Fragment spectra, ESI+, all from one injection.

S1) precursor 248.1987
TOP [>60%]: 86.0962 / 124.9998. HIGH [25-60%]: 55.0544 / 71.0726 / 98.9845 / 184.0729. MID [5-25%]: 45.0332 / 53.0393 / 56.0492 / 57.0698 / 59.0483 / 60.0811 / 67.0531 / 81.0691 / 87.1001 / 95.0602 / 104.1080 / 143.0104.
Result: By mass alone: 104.1080 C5H14NO+, 86.0962 C5H12N+, 81.0691 C6H9+, 60.0811 C3H10N+, 59.0483 C3H7O+, 57.0698 C4H9+, 56.0492 C3H6N+, 55.0544 C4H7+, 53.0393 C4H5+, 45.0332 C2H5O+. Retention 525 s.

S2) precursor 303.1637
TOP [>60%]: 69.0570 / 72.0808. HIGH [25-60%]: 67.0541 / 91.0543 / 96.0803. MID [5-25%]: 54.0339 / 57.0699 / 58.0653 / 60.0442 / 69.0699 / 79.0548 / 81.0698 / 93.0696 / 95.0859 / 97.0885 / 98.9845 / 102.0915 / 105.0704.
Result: Ranked ion formulas (unconfirmed): C12H23N4O5+ (score 0.23, explains 93%). By mass alone: 105.0704 C8H9+, 96.0803 C6H10N+, 95.0859 C7H11+, 93.0696 C7H9+, 91.0543 C7H7+, 81.0698 C6H9+, 79.0548 C6H7+, 72.0808 C4H10N+, 69.0699 C5H9+, 67.0541 C5H7+, 60.0442 C2H6NO+, 58.0653 C3H8N+, 57.0699 C4H9+, 54.0339 C3H4N+. Often a marker: 91.0543 (benzyl or tropylium); isomers are possible. Retention 536 s.

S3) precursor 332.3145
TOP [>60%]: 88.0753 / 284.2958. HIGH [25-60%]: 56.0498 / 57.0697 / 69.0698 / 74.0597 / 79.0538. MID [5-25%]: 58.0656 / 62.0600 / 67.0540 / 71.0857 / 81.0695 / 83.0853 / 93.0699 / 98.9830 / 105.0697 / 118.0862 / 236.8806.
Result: Ranked ion formulas (unconfirmed): C19H42NO3+ (score 0.87, explains 90%). If C19H42NO3+: peaks explained: 284.2958 C18H38NO+, 118.0862 C5H12NO2+, 105.0697 C8H9+, 93.0699 C7H9+, 88.0753 C4H10NO+, 83.0853 C6H11+, 81.0695 C6H9+, 79.0538 C6H7+, 74.0597 C3H8NO+, 71.0857 C5H11+, 69.0698 C5H9+, 67.0540 C5H7+, 62.0600 C2H8NO+, 58.0656 C3H8N+, 57.0697 C4H9+, 56.0498 C3H6N+. Retention 538 s.

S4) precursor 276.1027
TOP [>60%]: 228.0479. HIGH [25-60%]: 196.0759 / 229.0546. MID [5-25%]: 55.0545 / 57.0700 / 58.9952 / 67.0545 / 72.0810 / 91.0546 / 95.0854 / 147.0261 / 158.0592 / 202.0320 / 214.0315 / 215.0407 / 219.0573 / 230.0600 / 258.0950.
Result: Ranked ion formulas (unconfirmed): C15H18NO2S+ (score 0.88, explains 89%); C9H19NNaO7+ (score 0.12, explains 72%). Top candidate: [M+H]+ of C15H17NO2S. If C15H18NO2S+: assigned ions: 258.0950 C15H16NOS+, 228.0479 C13H10NOS+, 214.0315 C12H8NOS+, 202.0320 C11H8NOS+, 196.0759 C13H10NO+, 158.0592 C10H8NO+, 147.0261 C9H7S+, 95.0854 C7H11+, 91.0546 C7H7+, 72.0810 C4H10N+, 67.0545 C5H7+, 58.9952 C2H3S+, 57.0700 C4H9+, 55.0545 C4H7+. Retention 541 s.

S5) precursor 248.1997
TOP [>60%]: 108.0807 [C7H10N+]. HIGH [25-60%]: 67.0539 [C5H7+] / 81.0695 [C6H9+] / 82.0646 [C5H8N+] / 91.0545 [C7H7+] / 94.0651 [C6H8N+] / 105.0702 [C8H9+] / 119.0858 [C9H11+] / 160.1123 [C11H14N+ (loss of C5H12O)] / 174.1272 [C12H16N+ (loss of C4H10O)]. MID [5-25%]: 55.0547 [C4H7+] / 68.0498 [C4H6N+] / 69.0700 [C5H9+] / 72.0816 [C4H10N+] / 84.0805 [C5H10N+] / 100.0753 [C5H10NO+] / 120.0837 / 145.0889 [C10H11N+•].
Result: C16H26NO+; most likely C16H25NO as [M+H]+. No structure assigned. Retention 554 s.
Possible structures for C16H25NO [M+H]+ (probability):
- 12-epi-lycopodine, CC1CC2CC(=O)C3CCCN4CCCC2C34C1: 0.39
- other: 0.61

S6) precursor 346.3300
TOP [>60%]: 88.0756 [C4H10NO+] / 137.0596 / 298.3103 [C19H40NO+ (loss of CH4O2)]. HIGH [25-60%]: 56.0494 [C3H6N+] / 57.0699 [C4H9+]. MID [5-25%]: 55.0540 [C4H7+] / 58.0650 [C3H8N+] / 69.0701 [C5H9+] / 71.0859 [C5H11+] / 74.0602 [C3H8NO+] / 79.0541 [C6H7+] / 81.0699 [C6H9+] / 89.0790 / 109.0654 [C7H9O+] / 111.0440 / 118.0863 [C5H12NO2+] / 138.0630 / 299.3139.
Result: Best ion formula, uncertain: C20H44NO3+. Retention 555 s.
Possible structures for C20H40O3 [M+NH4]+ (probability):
- Glycol stearate, CCCCCCCCCCCCCCCCCC(=O)OCCO: 0.10
- other: 0.90

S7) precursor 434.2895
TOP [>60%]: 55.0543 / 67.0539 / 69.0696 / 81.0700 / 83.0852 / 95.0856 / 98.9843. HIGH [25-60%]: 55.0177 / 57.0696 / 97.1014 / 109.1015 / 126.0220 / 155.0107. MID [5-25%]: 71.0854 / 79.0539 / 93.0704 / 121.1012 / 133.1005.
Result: By mass alone: 133.1005 C10H13+, 121.1012 C9H13+, 109.1015 C8H13+, 97.1014 C7H13+, 95.0856 C7H11+, 93.0704 C7H9+, 83.0852 C6H11+, 81.0700 C6H9+, 79.0539 C6H7+, 71.0854 C5H11+, 69.0696 C5H9+, 67.0539 C5H7+, 57.0696 C4H9+, 55.0543 C4H7+, 55.0177 C3H3O+. Retention 570 s.

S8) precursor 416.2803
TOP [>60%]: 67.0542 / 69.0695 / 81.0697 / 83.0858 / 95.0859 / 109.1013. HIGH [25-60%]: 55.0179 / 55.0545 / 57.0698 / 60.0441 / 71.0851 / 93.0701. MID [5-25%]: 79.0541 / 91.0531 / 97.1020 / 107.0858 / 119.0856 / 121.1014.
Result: Ranked ion formulas (unconfirmed): C22H42NO4S+ (score 0.68, explains 94%). Top candidate: [M+H]+ of C22H41NO4S. If C22H42NO4S+: peaks explained: 121.1014 C9H13+, 119.0856 C9H11+, 109.1013 C8H13+, 107.0858 C8H11+, 97.1020 C7H13+, 95.0859 C7H11+, 93.0701 C7H9+, 83.0858 C6H11+, 81.0697 C6H9+, 79.0541 C6H7+, 71.0851 C5H11+, 69.0695 C5H9+, 67.0542 C5H7+, 60.0441 C2H6NO+, 57.0698 C4H9+, 55.0545 C4H7+, 55.0179 C3H3O+. Retention 571 s.

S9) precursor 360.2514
TOP [>60%]: 57.0698 [C4H9+] / 67.0537 [C5H7+]. HIGH [25-60%]: 55.0546 [C4H7+] / 69.0700 [C5H9+] / 72.0802 [C4H10N+] / 77.0388 [C6H5+] / 79.0540 [C6H7+] / 81.0696 [C6H9+] / 90.9760 / 91.0542 [C7H7+] / 93.0704 [C7H9+] / 95.0850 [C7H11+] / 105.0708 [C8H9+] / 107.0861 [C8H11+] / 119.0853 [C9H11+] / 121.1012 [C9H13+] / 133.1013 [C10H13+] / 145.1013 [C11H13+].
Result: C22H34NO3+; most likely C22H33NO3 as [M+H]+. No structure assigned. Retention 584 s.

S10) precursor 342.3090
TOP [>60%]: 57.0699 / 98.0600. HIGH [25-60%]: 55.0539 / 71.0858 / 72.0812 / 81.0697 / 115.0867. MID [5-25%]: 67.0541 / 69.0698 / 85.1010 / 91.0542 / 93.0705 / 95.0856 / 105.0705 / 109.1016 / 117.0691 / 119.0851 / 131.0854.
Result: Ranked ion formulas (unconfirmed): C19H40N3O2+ (score 0.42, explains 97%). By mass alone: 131.0854 C10H11+, 119.0851 C9H11+, 117.0691 C9H9+, 115.0867 C5H11N2O+, 109.1016 C8H13+, 105.0705 C8H9+, 95.0856 C7H11+, 93.0705 C7H9+, 91.0542 C7H7+, 85.1010 C6H13+, 81.0697 C6H9+, 72.0812 C4H10N+, 71.0858 C5H11+, 69.0698 C5H9+, 67.0541 C5H7+, 57.0699 C4H9+, 55.0539 C4H7+. Often a marker: 91.0542 (benzyl or tropylium); isomers are possible. Retention 592 s.

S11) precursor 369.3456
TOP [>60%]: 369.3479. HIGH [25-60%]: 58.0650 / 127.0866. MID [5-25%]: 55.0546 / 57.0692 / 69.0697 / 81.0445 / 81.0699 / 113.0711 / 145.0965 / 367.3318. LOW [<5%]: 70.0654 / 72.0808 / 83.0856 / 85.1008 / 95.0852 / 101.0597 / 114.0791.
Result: Ranked ion formulas (unconfirmed): C22H45N2O2+ (score 0.60, explains 100%). Top candidate: [M+H]+ of C22H44N2O2. If C22H45N2O2+: fragment formulas: 145.0965 C6H13N2O2+, 127.0866 C6H11N2O+, 113.0711 C5H9N2O+, 101.0597 C5H9O2+, 95.0852 C7H11+, 85.1008 C6H13+, 83.0856 C6H11+, 81.0699 C6H9+, 81.0445 C4H5N2+, 72.0808 C4H10N+, 70.0654 C4H8N+, 69.0697 C5H9+, 58.0650 C3H8N+, 57.0692 C4H9+, 55.0546 C4H7+. Retention 594 s.

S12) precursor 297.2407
TOP [>60%]: 55.0543 [C4H7+] / 69.0698 [C5H9+] / 81.0699 [C6H9+] / 95.0857 [C7H11+]. HIGH [25-60%]: 57.0699 [C4H9+] / 67.0543 [C5H7+] / 71.0491 [C4H7O+] / 79.0536 [C6H7+] / 83.0853 [C6H11+] / 93.0702 [C7H9+]. MID [5-25%]: 59.0494 [C3H7O+] / 71.0851 [C5H11+] / 83.0491 [C5H7O+] / 91.0535 [C7H7+] / 97.0650 [C6H9O+] / 97.1016 [C7H13+] / 105.0709 / 121.1008 [C9H13+].
Result: Tentatively the lipid FA 18:2;O (C18H32O3, [M+H]+). Retention 596 s.

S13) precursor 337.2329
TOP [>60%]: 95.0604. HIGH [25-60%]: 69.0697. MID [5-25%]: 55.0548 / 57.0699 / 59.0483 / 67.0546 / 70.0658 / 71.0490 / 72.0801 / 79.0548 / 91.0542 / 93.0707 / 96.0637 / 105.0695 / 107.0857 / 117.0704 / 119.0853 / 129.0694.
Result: By mass alone: 129.0694 C10H9+, 119.0853 C9H11+, 117.0704 C9H9+, 107.0857 C8H11+, 105.0695 C8H9+, 95.0604 C5H7N2+, 93.0707 C7H9+, 91.0542 C7H7+, 79.0548 C6H7+, 72.0801 C4H10N+, 70.0658 C4H8N+, 69.0697 C5H9+, 67.0546 C5H7+, 59.0483 C3H7O+, 57.0699 C4H9+, 55.0548 C4H7+. Often a marker: 91.0542 (benzyl or tropylium); isomers are possible. Retention 597 s.

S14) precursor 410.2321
TOP [>60%]: 95.0856 [C7H11+] / 126.0220 [C2H8NO3S+] / 137.1073. HIGH [25-60%]: 59.0492 [C3H7O+] / 67.0540 [C5H7+] / 69.0700 [C5H9+] / 81.0697 [C6H9+] / 83.0858 [C6H11+] / 91.0541 [C7H7+] / 93.0700 [C7H9+] / 98.9847 / 105.0703 [C8H9+] / 109.1011 [C8H13+] / 119.0863 [C9H11+] / 121.1014 [C9H13+] / 131.0855 [C10H11+] / 147.1170 [C11H15+] / 184.0738 [C9H12O4+•].
Result: Tentatively the lipid FA 20:5 amide of taurine (C22H35NO4S, [M+H]+). Retention 605 s.

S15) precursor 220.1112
TOP [>60%]: 143.0730 [C10H9N+•]. MID [5-25%]: 92.0496 [C6H6N+] / 93.0576 [C6H7N+•] / 115.0541 [C9H7+] / 116.0618 [C9H8+•] / 128.0617 / 144.0766. LOW [<5%]: 57.0698 / 58.0646 / 65.0388 [C5H5+] / 91.0545 / 107.0489 / 118.0416 / 142.0660 / 155.0600 / 202.0778 / 203.0837 / 218.0952.
Result: Tentatively N-Phenyl-1-naphthylamine, c1ccc(Nc2cccc3ccccc23)cc1 (C16H13N, [M+H]+). Likely class: Naphthalenes. Retention 606 s.
Possible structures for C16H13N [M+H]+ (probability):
- N-Phenyl-1-naphthylamine, c1ccc(Nc2cccc3ccccc23)cc1: 0.56
- N-Phenyl-2-naphthylamine, c1ccc(Nc2ccc3ccccc3c2)cc1: 0.28
- C1=CC(=CNc2ccc3ccccc3c2)C=C1: 0.04
- other: 0.12

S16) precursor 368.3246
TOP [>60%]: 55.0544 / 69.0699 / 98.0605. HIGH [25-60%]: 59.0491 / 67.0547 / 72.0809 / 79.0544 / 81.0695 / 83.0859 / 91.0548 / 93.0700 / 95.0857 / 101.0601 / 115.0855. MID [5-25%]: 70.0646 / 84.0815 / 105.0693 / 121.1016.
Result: Ranked ion formulas (unconfirmed): C21H42N3O2+ (score 0.36, explains 95%). By mass alone: 121.1016 C9H13+, 105.0693 C8H9+, 101.0601 C5H9O2+, 98.0605 C5H8NO+, 95.0857 C7H11+, 93.0700 C7H9+, 91.0548 C7H7+, 84.0815 C5H10N+, 83.0859 C6H11+, 81.0695 C6H9+, 79.0544 C6H7+, 72.0809 C4H10N+, 70.0646 C4H8N+, 69.0699 C5H9+, 67.0547 C5H7+, 59.0491 C3H7O+, 55.0544 C4H7+. Often a marker: 91.0548 (benzyl or tropylium), 84.0815 (lysine or pipecolate immonium), 70.0646 (proline immonium); isomers are possible. Retention 610 s.

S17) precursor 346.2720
TOP [>60%]: 136.0762 [C8H10NO+] / 178.1225 [C11H16NO+]. HIGH [25-60%]: 57.0698 [C4H9+] / 62.0604 [C2H8NO+] / 67.0544 [C5H7+] / 81.0700 [C6H9+] / 91.0543 [C7H7+]. MID [5-25%]: 55.0538 [C4H7+] / 69.0699 [C5H9+] / 71.0501 [C4H7O+] / 79.0541 [C6H7+] / 93.0694 [C7H9+] / 94.0655 [C6H8N+] / 95.0602 / 95.0852 [C7H11+] / 105.0699 [C8H9+] / 149.0838 [C9H11NO+•] / 246.1841 [C16H24NO+].
Result: Best ion formula, uncertain: C22H36NO2+. Retention 623 s.

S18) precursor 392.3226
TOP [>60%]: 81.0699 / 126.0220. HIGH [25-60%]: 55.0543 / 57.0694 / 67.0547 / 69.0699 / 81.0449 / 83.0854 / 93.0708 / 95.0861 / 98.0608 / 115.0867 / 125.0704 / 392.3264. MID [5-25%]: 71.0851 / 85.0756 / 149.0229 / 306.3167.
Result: By mass alone: 115.0867 C5H11N2O+, 98.0608 C5H8NO+, 95.0861 C7H11+, 93.0708 C7H9+, 85.0756 C4H9N2+, 83.0854 C6H11+, 81.0699 C6H9+, 81.0449 C4H5N2+, 71.0851 C5H11+, 69.0699 C5H9+, 67.0547 C5H7+, 57.0694 C4H9+, 55.0543 C4H7+. Retention 625 s.

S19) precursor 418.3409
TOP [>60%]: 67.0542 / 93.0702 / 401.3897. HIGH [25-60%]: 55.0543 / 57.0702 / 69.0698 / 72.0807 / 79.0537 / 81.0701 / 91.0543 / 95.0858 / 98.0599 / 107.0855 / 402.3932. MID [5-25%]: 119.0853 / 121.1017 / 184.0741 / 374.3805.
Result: By mass alone: 121.1017 C9H13+, 119.0853 C9H11+, 107.0855 C8H11+, 95.0858 C7H11+, 93.0702 C7H9+, 91.0543 C7H7+, 81.0701 C6H9+, 79.0537 C6H7+, 72.0807 C4H10N+, 69.0698 C5H9+, 67.0542 C5H7+, 57.0702 C4H9+, 55.0543 C4H7+. Often a marker: 91.0543 (benzyl or tropylium); isomers are possible. Retention 628 s.

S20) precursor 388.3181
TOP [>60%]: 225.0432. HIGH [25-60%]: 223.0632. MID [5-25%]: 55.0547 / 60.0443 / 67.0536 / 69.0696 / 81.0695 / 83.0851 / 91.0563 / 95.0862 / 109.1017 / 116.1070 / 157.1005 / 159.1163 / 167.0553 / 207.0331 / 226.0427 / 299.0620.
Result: Best ion formula, uncertain: C25H42NO2+. Much of the strong signal is not assigned to this ion. Retention 629 s.

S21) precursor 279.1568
TOP [>60%]: 149.0232 [C8H5O3+]. MID [5-25%]: 57.0701 [C4H9+] / 121.0283 [C7H5O2+] / 150.0265 / 167.0335 [C8H7O4+] / 190.0501 / 219.0573. LOW [<5%]: 55.0182 / 55.0547 / 65.0385 / 67.0540 / 81.0697 / 93.0342 / 121.0393 / 122.0327 / 137.0599 / 173.0524 / 201.0463.
Result: [M+H]+ of C16H22O4; a weak lead is Dibutyl phthalate, CCCCOC(=O)c1ccccc1C(=O)OCCCC or something close to it. Likely class: Benzene and substituted derivatives. Retention 635 s.
Possible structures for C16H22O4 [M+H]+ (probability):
- Dibutyl phthalate, CCCCOC(=O)c1ccccc1C(=O)OCCCC: 0.50
- Diisobutyl phthalate, CC(C)COC(=O)c1ccccc1C(=O)OCC(C)C: 0.15
- MEHP, CCCCC(CC)COC(=O)c1ccccc1C(=O)O: 0.03
- other: 0.32

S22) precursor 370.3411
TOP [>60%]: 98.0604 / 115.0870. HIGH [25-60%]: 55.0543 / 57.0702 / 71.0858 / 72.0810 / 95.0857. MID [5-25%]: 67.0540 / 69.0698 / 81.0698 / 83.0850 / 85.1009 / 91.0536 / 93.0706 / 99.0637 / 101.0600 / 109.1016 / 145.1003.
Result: Ranked ion formulas (unconfirmed): C21H44N3O2+ (score 0.20, explains 93%). By mass alone: 145.1003 C11H13+, 115.0870 C5H11N2O+, 109.1016 C8H13+, 101.0600 C5H9O2+, 98.0604 C5H8NO+, 95.0857 C7H11+, 93.0706 C7H9+, 91.0536 C7H7+, 85.1009 C6H13+, 83.0850 C6H11+, 81.0698 C6H9+, 72.0810 C4H10N+, 71.0858 C5H11+, 69.0698 C5H9+, 67.0540 C5H7+, 57.0702 C4H9+, 55.0543 C4H7+. Retention 648 s.

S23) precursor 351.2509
TOP [>60%]: 62.0601 / 67.0540 [C5H7+] / 137.0600 [C8H9O2+]. HIGH [25-60%]: 55.0539 [C4H7+] / 69.0700 [C5H9+] / 79.0536 [C6H7+] / 81.0700 [C6H9+] / 91.0544 [C7H7+] / 93.0707 [C7H9+] / 95.0857 [C7H11+]. MID [5-25%]: 57.0698 [C4H9+] / 68.0576 / 71.0855 [C5H11+] / 83.0856 [C6H11+] / 105.0702 [C8H9+] / 109.0650 [C7H9O+] / 109.1015 [C8H13+] / 119.0852 [C9H11+].
Result: [M+H]+ of C21H34O4; probably 10-Gingerol, CCCCCCCCCC(O)CC(=O)CCc1ccc(O)c(OC)c1 or a near isomer. Retention 651 s.
Possible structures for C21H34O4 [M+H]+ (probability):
- 10-Gingerol, CCCCCCCCCC(O)CC(=O)CCc1ccc(O)c(OC)c1: 0.79
- CCCCCCCCCC(CCc1ccc(O)c(OC)c1)OC(C)=O (in silico): 0.03
- other: 0.18

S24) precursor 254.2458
TOP [>60%]: 55.0542 [C4H7+] / 57.0698 [C4H9+] / 227.1436 / 241.1594. HIGH [25-60%]: 69.0702 [C5H9+] / 242.1671. MID [5-25%]: 45.0337 [C2H5O+] / 55.0178 [C3H3O+] / 70.0651 [C4H8N+] / 72.0809 [C4H10N+] / 79.0540 [C6H7+] / 81.0697 [C6H9+] / 83.0855 [C6H11+] / 93.0695 [C7H9+] / 95.0857 [C7H11+] / 200.1215 / 226.1342 / 232.1082.
Result: Ion formula C16H32NO+; adduct and structure open. Retention 656 s.

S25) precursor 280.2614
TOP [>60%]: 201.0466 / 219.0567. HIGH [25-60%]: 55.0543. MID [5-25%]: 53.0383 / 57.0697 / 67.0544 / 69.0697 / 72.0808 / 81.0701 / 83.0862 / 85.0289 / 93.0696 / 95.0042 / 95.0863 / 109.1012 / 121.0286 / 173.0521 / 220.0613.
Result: Ion formula C18H34NO+; adduct and structure open. Much of the strong signal is not assigned to this ion. Retention 672 s.

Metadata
Sample origin: Scopalina hapalia
Preparation in this study: Lyophilized sponge extracted with CH2Cl2/CH3OH (1:1), nonpolar lipids removed, fractionated by MPLC; UHPLC-HRMS/MS in positive mode on a Bruker instrument.
Method: UHPLC-HRMS/MS positive mode
Extract: dichloromethane-methanol (1:1) crude extract
Material: marine sponge
Study: Scopalina crude extracts
Repository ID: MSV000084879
